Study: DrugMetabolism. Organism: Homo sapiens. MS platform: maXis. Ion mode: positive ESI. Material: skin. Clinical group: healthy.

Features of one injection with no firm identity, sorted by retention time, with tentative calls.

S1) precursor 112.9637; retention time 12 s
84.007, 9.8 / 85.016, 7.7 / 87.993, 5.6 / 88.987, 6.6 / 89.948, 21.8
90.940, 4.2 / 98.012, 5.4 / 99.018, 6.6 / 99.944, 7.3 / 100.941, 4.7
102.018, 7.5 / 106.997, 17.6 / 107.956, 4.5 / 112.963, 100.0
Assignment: Formula: undetermined. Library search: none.

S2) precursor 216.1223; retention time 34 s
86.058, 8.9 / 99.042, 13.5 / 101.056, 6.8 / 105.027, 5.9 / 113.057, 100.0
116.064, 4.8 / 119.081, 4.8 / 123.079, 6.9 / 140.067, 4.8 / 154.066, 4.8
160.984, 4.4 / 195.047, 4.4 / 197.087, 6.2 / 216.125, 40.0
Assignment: Tentative composition C10H18NO4+. Much of the strong signal is not assigned to this ion.

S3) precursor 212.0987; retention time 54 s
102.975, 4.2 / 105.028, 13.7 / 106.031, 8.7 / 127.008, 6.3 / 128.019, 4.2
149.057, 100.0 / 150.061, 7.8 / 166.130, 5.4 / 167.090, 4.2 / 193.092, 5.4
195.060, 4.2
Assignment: [M+H]+ of C11H14O4; best candidate, uncertain: 2-(2-Hydroxyethoxy)ethyl benzoate, O=C(OCCOCCO)c1ccccc1. What was isolated is the M+1 isotope of that ion.
